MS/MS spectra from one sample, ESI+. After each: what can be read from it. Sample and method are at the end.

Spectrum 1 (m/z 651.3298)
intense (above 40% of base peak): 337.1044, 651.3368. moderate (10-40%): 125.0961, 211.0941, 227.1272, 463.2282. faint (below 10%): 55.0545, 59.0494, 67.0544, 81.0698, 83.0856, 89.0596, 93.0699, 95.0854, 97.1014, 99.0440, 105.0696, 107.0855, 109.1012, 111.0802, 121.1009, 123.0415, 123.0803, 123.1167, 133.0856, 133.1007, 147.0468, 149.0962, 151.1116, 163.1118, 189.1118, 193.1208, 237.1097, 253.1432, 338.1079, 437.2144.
Low-mass fragments fit 163.1118 C11H15O+, 151.1116 C10H15O+, 149.0962 C10H13O+, 133.1007 C10H13+, 133.0856 C6H13O3+, 125.0961 C8H13O+, 123.1167 C9H15+, 123.0803 C8H11O+, 121.1009 C9H13+, 111.0802 C7H11O+, 109.1012 C8H13+, 107.0855 C8H11+, 105.0696 C8H9+, 99.0440 C5H7O2+, 97.1014 C7H13+, 95.0854 C7H11+, 93.0699 C7H9+, 89.0596 C4H9O2+, 83.0856 C6H11+, 81.0698 C6H9+, 67.0544 C5H7+, 59.0494 C3H7O+, 55.0545 C4H7+. Formula: undetermined. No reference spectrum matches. tR 6.1 min.

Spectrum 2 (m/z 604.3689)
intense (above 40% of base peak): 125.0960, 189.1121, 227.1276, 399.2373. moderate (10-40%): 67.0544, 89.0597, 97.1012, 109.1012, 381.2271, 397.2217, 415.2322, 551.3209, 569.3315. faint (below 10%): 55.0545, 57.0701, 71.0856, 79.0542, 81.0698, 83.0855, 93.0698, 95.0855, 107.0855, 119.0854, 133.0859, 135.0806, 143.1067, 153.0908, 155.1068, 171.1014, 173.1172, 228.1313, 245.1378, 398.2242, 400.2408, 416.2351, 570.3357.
Ion formula probably C30H54NO11+. tR 6.2 min.
Peak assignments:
  m/z 569.3315 C30H49O10+ (loss of H2O + NH3)
  m/z 551.3209 C30H47O9+ (loss of 2 H2O + NH3)
  m/z 415.2322 C21H35O8+ (loss of C9H19NO3)
  m/z 399.2373 C21H35O7+
  m/z 397.2217 C21H33O7+
  m/z 381.2271 C21H33O6+
  m/z 245.1378 C12H21O5+
  m/z 227.1276 C12H19O4+
  m/z 189.1121 C9H17O4+
  m/z 173.1172 C9H17O3+
  m/z 171.1014 C9H15O3+
  m/z 155.1068 C9H15O2+
  m/z 153.0908 C9H13O2+
  m/z 143.1067 C8H15O2+
  m/z 135.0806 C9H11O+
  m/z 133.0859 C6H13O3+
  m/z 125.0960 C8H13O+
  m/z 109.1012 C8H13+
  m/z 107.0855 C8H11+
  m/z 97.1012 C7H13+
  m/z 95.0855 C7H11+
  m/z 93.0698 C7H9+
  m/z 89.0597 C4H9O2+
  m/z 83.0855 C6H11+
  m/z 81.0698 C6H9+
  m/z 71.0856 C5H11+
  m/z 67.0544 C5H7+
  m/z 55.0545 C4H7+

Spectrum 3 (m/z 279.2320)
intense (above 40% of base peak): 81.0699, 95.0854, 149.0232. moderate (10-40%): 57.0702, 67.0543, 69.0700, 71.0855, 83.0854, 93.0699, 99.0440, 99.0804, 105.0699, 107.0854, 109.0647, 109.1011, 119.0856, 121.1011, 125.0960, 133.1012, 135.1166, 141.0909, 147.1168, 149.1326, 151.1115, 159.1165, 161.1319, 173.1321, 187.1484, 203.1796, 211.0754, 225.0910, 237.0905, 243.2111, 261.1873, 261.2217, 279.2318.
The ion is C18H31O2+. tR 6.1 min.
Peak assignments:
  m/z 279.2318 C18H31O2+ (precursor)
  m/z 261.2217 C18H29O+ (loss of H2O)
  m/z 243.2111 C18H27+ (loss of 2 H2O)
  m/z 203.1796 C15H23+ (loss of C3H8O2)
  m/z 161.1319 C12H17+ (loss of C6H14O2)
  m/z 151.1115 C10H15O+ (loss of C8H16O)
  m/z 149.1326 C11H17+ (loss of C7H14O2)
  m/z 147.1168 C11H15+ (loss of C7H16O2)
  m/z 141.0909 C8H13O2+ (loss of C10H18)
  m/z 135.1166 C10H15+ (loss of C8H16O2)
  m/z 133.1012 C10H13+ (loss of C8H18O2)
  m/z 125.0960 C8H13O+ (loss of C10H18O)
  m/z 121.1011 C9H13+ (loss of C9H18O2)
  m/z 119.0856 C9H11+ (loss of C9H20O2)
  m/z 109.1011 C8H13+ (loss of C10H18O2)
  m/z 109.0647 C7H9O+ (loss of C11H22O)
  m/z 107.0854 C8H11+ (loss of C10H20O2)
  m/z 105.0699 C8H9+ (loss of C10H22O2)
  m/z 99.0804 C6H11O+ (loss of C12H20O)
  m/z 99.0440 C5H7O2+ (loss of C13H24)
  m/z 95.0854 C7H11+ (loss of C11H20O2)
  m/z 93.0699 C7H9+ (loss of C11H22O2)
  m/z 83.0854 C6H11+ (loss of C12H20O2)
  m/z 81.0699 C6H9+ (loss of C12H22O2)
  m/z 71.0855 C5H11+
  m/z 69.0700 C5H9+
  m/z 67.0543 C5H7+
  m/z 57.0702 C4H9+

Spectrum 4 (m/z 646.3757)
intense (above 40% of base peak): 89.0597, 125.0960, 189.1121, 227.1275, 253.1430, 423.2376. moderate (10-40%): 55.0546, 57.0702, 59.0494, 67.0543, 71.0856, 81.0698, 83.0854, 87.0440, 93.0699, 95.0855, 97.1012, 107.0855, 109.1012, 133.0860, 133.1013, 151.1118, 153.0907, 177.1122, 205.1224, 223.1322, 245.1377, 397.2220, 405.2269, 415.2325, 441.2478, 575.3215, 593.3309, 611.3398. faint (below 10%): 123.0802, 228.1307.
Mass differences fit H2O + NH3 to 611.3398. Low-mass fragments fit 151.1118 C10H15O+, 133.1013 C10H13+, 133.0860 C6H13O3+, 125.0960 C8H13O+, 123.0802 C8H11O+, 109.1012 C8H13+, 107.0855 C8H11+, 97.1012 C7H13+, 95.0855 C7H11+, 93.0699 C7H9+, 89.0597 C4H9O2+, 87.0440 C4H7O2+, 83.0854 C6H11+, 81.0698 C6H9+, 71.0856 C5H11+, 67.0543 C5H7+, 59.0494 C3H7O+, 57.0702 C4H9+, 55.0546 C4H7+. Possible markers: 133.0860 (polyethylene glycol unit), 89.0597 (polyethylene glycol unit). Formula: undetermined. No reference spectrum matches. tR 6.1 min.

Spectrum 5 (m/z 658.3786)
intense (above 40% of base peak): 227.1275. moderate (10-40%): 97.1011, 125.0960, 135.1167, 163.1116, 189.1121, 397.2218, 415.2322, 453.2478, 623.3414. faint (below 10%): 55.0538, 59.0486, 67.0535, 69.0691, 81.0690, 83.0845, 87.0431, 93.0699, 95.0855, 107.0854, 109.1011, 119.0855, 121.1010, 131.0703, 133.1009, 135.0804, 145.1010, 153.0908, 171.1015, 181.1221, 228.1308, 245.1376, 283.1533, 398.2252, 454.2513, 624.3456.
Ion formula probably C33H56NO12+. Another ion of the same compound would help confirm this. tR 6.2 min.
Peak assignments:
  m/z 623.3414 C33H51O11+ (loss of H2O + NH3)
  m/z 453.2478 C24H37O8+
  m/z 415.2322 C21H35O8+
  m/z 397.2218 C21H33O7+
  m/z 245.1376 C12H21O5+
  m/z 227.1275 C12H19O4+
  m/z 189.1121 C9H17O4+
  m/z 181.1221 C11H17O2+
  m/z 171.1015 C9H15O3+
  m/z 163.1116 C11H15O+
  m/z 153.0908 C9H13O2+
  m/z 145.1010 C11H13+
  m/z 135.1167 C10H15+
  m/z 135.0804 C9H11O+
  m/z 131.0703 C6H11O3+
  m/z 125.0960 C8H13O+
  m/z 121.1010 C9H13+
  m/z 109.1011 C8H13+
  m/z 107.0854 C8H11+
  m/z 97.1011 C7H13+
  m/z 95.0855 C7H11+
  m/z 93.0699 C7H9+
  m/z 83.0845 C6H11+
  m/z 81.0690 C6H9+
  m/z 59.0486 C3H7O+

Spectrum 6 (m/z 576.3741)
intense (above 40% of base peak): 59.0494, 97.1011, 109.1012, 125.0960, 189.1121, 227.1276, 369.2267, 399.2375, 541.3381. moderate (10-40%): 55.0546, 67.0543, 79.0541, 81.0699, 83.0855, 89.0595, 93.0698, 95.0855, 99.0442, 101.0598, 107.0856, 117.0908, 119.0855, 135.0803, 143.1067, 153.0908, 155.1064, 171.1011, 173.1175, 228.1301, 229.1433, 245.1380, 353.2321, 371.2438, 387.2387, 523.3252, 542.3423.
Ion formula probably C29H54NO10+. tR 6.1 min.
Peak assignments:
  m/z 541.3381 C29H49O9+ (loss of H2O + NH3)
  m/z 523.3252 C29H47O8+ (loss of 2 H2O + NH3)
  m/z 399.2375 C21H35O7+ (loss of C8H19NO3)
  m/z 387.2387 C20H35O7+ (loss of C9H19NO3)
  m/z 371.2438 C20H35O6+
  m/z 369.2267 C20H33O6+
  m/z 353.2321 C20H33O5+
  m/z 245.1380 C12H21O5+
  m/z 229.1433 C12H21O4+
  m/z 227.1276 C12H19O4+
  m/z 189.1121 C9H17O4+
  m/z 173.1175 C9H17O3+
  m/z 171.1011 C9H15O3+
  m/z 155.1064 C9H15O2+
  m/z 153.0908 C9H13O2+
  m/z 143.1067 C8H15O2+
  m/z 135.0803 C9H11O+
  m/z 125.0960 C8H13O+
  m/z 119.0855 C9H11+
  m/z 117.0908 C6H13O2+
  m/z 109.1012 C8H13+
  m/z 107.0856 C8H11+
  m/z 101.0598 C5H9O2+
  m/z 99.0442 C5H7O2+
  m/z 97.1011 C7H13+
  m/z 95.0855 C7H11+
  m/z 93.0698 C7H9+
  m/z 89.0595 C4H9O2+
  m/z 83.0855 C6H11+
  m/z 81.0699 C6H9+
  m/z 79.0541 C6H7+
  m/z 67.0543 C5H7+
  m/z 59.0494 C3H7O+
  m/z 55.0546 C4H7+

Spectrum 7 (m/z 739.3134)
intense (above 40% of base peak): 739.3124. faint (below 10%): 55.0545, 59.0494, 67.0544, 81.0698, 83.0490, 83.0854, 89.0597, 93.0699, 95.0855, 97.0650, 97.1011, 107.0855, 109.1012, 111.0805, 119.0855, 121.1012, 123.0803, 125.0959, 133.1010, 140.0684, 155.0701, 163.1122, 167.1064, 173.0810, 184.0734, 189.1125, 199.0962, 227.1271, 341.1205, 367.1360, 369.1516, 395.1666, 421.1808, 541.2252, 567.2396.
Ion formula probably C34H52NaO16+. Another ion of the same compound would help confirm this. tR 6.2 min.
Peak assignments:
  m/z 739.3124 C34H52NaO16+ (precursor)
  m/z 567.2396 C26H40NaO12+ (loss of C8H12O4)
  m/z 541.2252 C24H38NaO12+ (loss of C10H14O4)
  m/z 395.1666 C18H28NaO8+
  m/z 369.1516 C16H26NaO8+
  m/z 367.1360 C16H24NaO8+
  m/z 341.1205 C14H22NaO8+
  m/z 227.1271 C12H19O4+
  m/z 199.0962 C10H15O4+
  m/z 189.1125 C9H17O4+
  m/z 184.0734 C9H12O4+•
  m/z 173.0810 C8H13O4+
  m/z 167.1064 C10H15O2+
  m/z 163.1122 C11H15O+
  m/z 155.0701 C8H11O3+
  m/z 133.1010 C10H13+
  m/z 125.0959 C8H13O+
  m/z 123.0803 C8H11O+
  m/z 121.1012 C9H13+
  m/z 119.0855 C9H11+
  m/z 111.0805 C7H11O+
  m/z 109.1012 C8H13+
  m/z 107.0855 C8H11+
  m/z 97.1011 C7H13+
  m/z 97.0650 C6H9O+
  m/z 95.0855 C7H11+
  m/z 93.0699 C7H9+
  m/z 89.0597 C4H9O2+
  m/z 83.0854 C6H11+
  m/z 83.0490 C5H7O+
  m/z 81.0698 C6H9+
  m/z 67.0544 C5H7+
  m/z 59.0494 C3H7O+
  m/z 55.0545 C4H7+

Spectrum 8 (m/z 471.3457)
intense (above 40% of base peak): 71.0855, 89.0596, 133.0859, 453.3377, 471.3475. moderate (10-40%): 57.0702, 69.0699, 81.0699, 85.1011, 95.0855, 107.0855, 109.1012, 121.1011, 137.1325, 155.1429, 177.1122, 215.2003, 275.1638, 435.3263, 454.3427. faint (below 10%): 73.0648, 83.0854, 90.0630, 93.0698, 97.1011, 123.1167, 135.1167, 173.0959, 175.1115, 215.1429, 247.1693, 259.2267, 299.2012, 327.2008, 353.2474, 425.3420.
Ion formula probably C30H47O4+. tR 6.1 min.
Peak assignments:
  m/z 471.3475 C30H47O4+ (precursor)
  m/z 453.3377 C30H45O3+ (loss of H2O)
  m/z 435.3263 C30H43O2+ (loss of 2 H2O)
  m/z 425.3420 C29H45O2+ (loss of CH2O2)
  m/z 353.2474 C24H33O2+ (loss of C6H14O2)
  m/z 299.2012 C20H27O2+ (loss of C10H20O2)
  m/z 275.1638 C17H23O3+ (loss of C13H24O)
  m/z 259.2267 C15H31O3+
  m/z 247.1693 C16H23O2+
  m/z 215.2003 C13H27O2+
  m/z 215.1429 C15H19O+
  m/z 175.1115 C12H15O+
  m/z 173.0959 C12H13O+
  m/z 155.1429 C10H19O+
  m/z 137.1325 C10H17+
  m/z 135.1167 C10H15+
  m/z 123.1167 C9H15+
  m/z 121.1011 C9H13+
  m/z 109.1012 C8H13+
  m/z 107.0855 C8H11+
  m/z 97.1011 C7H13+
  m/z 95.0855 C7H11+
  m/z 93.0698 C7H9+
  m/z 85.1011 C6H13+
  m/z 83.0854 C6H11+
  m/z 81.0699 C6H9+
  m/z 73.0648 C4H9O+
  m/z 71.0855 C5H11+
  m/z 69.0699 C5H9+
  m/z 57.0702 C4H9+

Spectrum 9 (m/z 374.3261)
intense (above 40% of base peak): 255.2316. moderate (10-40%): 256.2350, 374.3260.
[M]+ of C21H44NO4; a weak lead is bis(2-hydroxyethyl)-methyl-(2-tetradecanoyloxyethyl)azanium, CCCCCCCCCCCCCC(=O)OCC[N+](C)(CCO)CCO or something close to it. tR 6.1 min.
Possible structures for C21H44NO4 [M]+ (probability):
  bis(2-hydroxyethyl)-methyl-(2-tetradecanoyloxyethyl)azanium, CCCCCCCCCCCCCC(=O)OCC[N+](C)(CCO)CCO: 0.60
  none of these: 0.40
Peak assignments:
  m/z 374.3260 C21H44NO4+ (precursor)
  m/z 255.2316 C16H31O2+ (loss of C5H13NO2)

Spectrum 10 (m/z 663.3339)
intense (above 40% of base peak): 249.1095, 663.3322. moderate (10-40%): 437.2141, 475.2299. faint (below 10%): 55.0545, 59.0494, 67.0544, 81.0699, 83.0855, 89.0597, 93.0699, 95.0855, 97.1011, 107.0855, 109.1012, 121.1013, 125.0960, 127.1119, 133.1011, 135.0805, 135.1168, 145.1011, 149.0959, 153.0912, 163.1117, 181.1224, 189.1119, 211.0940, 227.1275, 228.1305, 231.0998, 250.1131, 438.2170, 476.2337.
Ion formula probably C33H52NaO12+. Another ion of the same compound would help confirm this. tR 6.2 min.
Peak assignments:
  m/z 663.3322 C33H52NaO12+ (precursor)
  m/z 475.2299 C24H36NaO8+ (loss of C9H16O4)
  m/z 437.2141 C21H34NaO8+
  m/z 249.1095 C12H18NaO4+
  m/z 227.1275 C12H19O4+
  m/z 211.0940 C9H16NaO4+
  m/z 189.1119 C9H17O4+
  m/z 163.1117 C11H15O+
  m/z 135.1168 C10H15+
  m/z 125.0960 C8H13O+
  m/z 107.0855 C8H11+
  m/z 97.1011 C7H13+
  m/z 95.0855 C7H11+

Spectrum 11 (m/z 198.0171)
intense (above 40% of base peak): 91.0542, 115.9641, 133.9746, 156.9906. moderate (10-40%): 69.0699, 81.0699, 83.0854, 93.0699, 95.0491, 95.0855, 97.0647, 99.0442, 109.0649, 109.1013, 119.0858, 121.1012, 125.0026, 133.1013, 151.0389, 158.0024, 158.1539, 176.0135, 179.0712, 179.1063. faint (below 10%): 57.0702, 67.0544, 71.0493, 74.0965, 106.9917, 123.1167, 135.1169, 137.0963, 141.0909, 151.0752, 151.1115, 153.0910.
Formula: undetermined. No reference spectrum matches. tR 6.1 min.

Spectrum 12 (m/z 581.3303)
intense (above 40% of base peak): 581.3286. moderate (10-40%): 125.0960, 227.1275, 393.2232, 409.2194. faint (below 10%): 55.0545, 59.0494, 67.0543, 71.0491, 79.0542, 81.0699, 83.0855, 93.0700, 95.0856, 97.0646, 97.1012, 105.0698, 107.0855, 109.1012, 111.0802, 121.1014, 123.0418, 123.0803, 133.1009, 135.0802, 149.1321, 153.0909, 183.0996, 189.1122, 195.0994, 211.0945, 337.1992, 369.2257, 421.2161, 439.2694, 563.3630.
Ion formula probably C29H50NaO10+. tR 6.1 min.
Peak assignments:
  m/z 581.3286 C29H50NaO10+ (precursor)
  m/z 439.2694 C24H39O7+ (loss of C5H11NaO3)
  m/z 409.2194 C20H34NaO7+ (loss of C9H16O3)
  m/z 369.2257 C18H34NaO6+
  m/z 337.1992 C17H30NaO5+
  m/z 227.1275 C12H19O4+
  m/z 211.0945 C9H16NaO4+
  m/z 195.0994 C9H16NaO3+
  m/z 189.1122 C9H17O4+
  m/z 183.0996 C8H16NaO3+
  m/z 153.0909 C9H13O2+
  m/z 149.1321 C11H17+
  m/z 135.0802 C9H11O+
  m/z 133.1009 C10H13+
  m/z 125.0960 C8H13O+
  m/z 123.0803 C8H11O+
  m/z 123.0418 C5H8NaO2+
  m/z 121.1014 C9H13+
  m/z 111.0802 C7H11O+
  m/z 109.1012 C8H13+
  m/z 107.0855 C8H11+
  m/z 105.0698 C8H9+
  m/z 97.1012 C7H13+
  m/z 97.0646 C6H9O+
  m/z 95.0856 C7H11+
  m/z 93.0700 C7H9+
  m/z 83.0855 C6H11+
  m/z 81.0699 C6H9+
  m/z 79.0542 C6H7+
  m/z 71.0491 C4H7O+
  m/z 67.0543 C5H7+
  m/z 59.0494 C3H7O+
  m/z 55.0545 C4H7+

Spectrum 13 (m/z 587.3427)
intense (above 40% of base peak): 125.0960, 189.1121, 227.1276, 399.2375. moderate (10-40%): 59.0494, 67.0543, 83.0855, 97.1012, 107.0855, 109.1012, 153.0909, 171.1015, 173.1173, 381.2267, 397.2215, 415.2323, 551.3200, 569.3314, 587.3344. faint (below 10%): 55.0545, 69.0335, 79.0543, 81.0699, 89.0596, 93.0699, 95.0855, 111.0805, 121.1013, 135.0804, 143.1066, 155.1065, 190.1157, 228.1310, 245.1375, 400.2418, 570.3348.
Ion formula probably C30H51O11+. tR 6.2 min.
Peak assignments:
  m/z 569.3314 C30H49O10+ (loss of H2O)
  m/z 551.3200 C30H47O9+ (loss of 2 H2O)
  m/z 415.2323 C21H35O8+ (loss of C9H16O3)
  m/z 399.2375 C21H35O7+ (loss of C9H16O4)
  m/z 397.2215 C21H33O7+ (loss of C9H18O4)
  m/z 381.2267 C21H33O6+
  m/z 245.1375 C12H21O5+
  m/z 227.1276 C12H19O4+
  m/z 189.1121 C9H17O4+
  m/z 173.1173 C9H17O3+
  m/z 171.1015 C9H15O3+
  m/z 155.1065 C9H15O2+
  m/z 153.0909 C9H13O2+
  m/z 143.1066 C8H15O2+
  m/z 135.0804 C9H11O+
  m/z 125.0960 C8H13O+
  m/z 121.1013 C9H13+
  m/z 111.0805 C7H11O+
  m/z 109.1012 C8H13+
  m/z 107.0855 C8H11+
  m/z 97.1012 C7H13+
  m/z 95.0855 C7H11+
  m/z 93.0699 C7H9+
  m/z 89.0596 C4H9O2+
  m/z 83.0855 C6H11+
  m/z 81.0699 C6H9+
  m/z 79.0543 C6H7+
  m/z 69.0335 C4H5O+
  m/z 67.0543 C5H7+
  m/z 59.0494 C3H7O+
  m/z 55.0545 C4H7+

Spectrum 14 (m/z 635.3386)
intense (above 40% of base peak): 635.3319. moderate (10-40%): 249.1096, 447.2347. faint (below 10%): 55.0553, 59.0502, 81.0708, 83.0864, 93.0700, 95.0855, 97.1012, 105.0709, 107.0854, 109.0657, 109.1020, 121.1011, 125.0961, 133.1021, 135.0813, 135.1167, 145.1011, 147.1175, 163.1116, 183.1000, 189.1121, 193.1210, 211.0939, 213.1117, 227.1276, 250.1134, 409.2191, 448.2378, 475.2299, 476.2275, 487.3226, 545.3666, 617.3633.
Low-mass fragments fit 163.1116 C11H15O+, 135.1167 C10H15+, 125.0961 C8H13O+, 121.1011 C9H13+, 107.0854 C8H11+, 97.1012 C7H13+, 95.0855 C7H11+. Formula: undetermined. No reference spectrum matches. tR 6.1 min.

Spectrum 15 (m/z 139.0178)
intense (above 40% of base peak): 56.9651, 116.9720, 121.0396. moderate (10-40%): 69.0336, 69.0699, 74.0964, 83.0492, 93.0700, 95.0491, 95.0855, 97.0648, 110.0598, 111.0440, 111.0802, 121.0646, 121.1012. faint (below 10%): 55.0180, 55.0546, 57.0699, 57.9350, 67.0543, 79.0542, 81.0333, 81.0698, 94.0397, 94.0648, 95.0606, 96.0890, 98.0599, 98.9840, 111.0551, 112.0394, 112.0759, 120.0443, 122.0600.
Formula: undetermined. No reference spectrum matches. tR 6.1 min.

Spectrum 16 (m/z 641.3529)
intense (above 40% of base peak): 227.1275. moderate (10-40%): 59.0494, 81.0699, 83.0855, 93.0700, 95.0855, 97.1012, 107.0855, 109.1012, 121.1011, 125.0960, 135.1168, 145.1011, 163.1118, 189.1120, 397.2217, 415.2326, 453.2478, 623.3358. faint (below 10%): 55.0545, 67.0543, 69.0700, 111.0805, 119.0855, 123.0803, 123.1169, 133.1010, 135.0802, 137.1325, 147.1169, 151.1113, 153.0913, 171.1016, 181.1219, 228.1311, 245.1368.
Ion formula probably C31H54NaO12+. Another ion of the same compound would help confirm this. tR 6.2 min.
Peak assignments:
  m/z 453.2478 C24H37O8+ (loss of C7H17NaO4)
  m/z 415.2326 C21H35O8+
  m/z 397.2217 C21H33O7+
  m/z 245.1368 C10H22NaO5+
  m/z 227.1275 C12H19O4+
  m/z 189.1120 C9H17O4+
  m/z 181.1219 C11H17O2+
  m/z 171.1016 C9H15O3+
  m/z 163.1118 C11H15O+
  m/z 153.0913 C9H13O2+
  m/z 151.1113 C10H15O+
  m/z 147.1169 C11H15+
  m/z 145.1011 C11H13+
  m/z 137.1325 C10H17+
  m/z 135.1168 C10H15+
  m/z 135.0802 C9H11O+
  m/z 133.1010 C10H13+
  m/z 125.0960 C8H13O+
  m/z 123.1169 C9H15+
  m/z 123.0803 C8H11O+
  m/z 121.1011 C9H13+
  m/z 119.0855 C9H11+
  m/z 111.0805 C7H11O+
  m/z 109.1012 C8H13+
  m/z 107.0855 C8H11+
  m/z 97.1012 C7H13+
  m/z 95.0855 C7H11+
  m/z 93.0700 C7H9+
  m/z 83.0855 C6H11+
  m/z 81.0699 C6H9+
  m/z 69.0700 C5H9+
  m/z 67.0543 C5H7+
  m/z 59.0494 C3H7O+
  m/z 55.0545 C4H7+

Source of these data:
Source given for the study: built environment
Acquired on: Q Exactive
Study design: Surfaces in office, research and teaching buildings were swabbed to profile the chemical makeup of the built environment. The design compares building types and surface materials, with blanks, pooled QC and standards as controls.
Surface location: couch_Rarmrest
Extract: 50% ethanol
Method: C18 positive ESI Q Exactive Plus
Setting: office building
Material: wood surface swab
Project: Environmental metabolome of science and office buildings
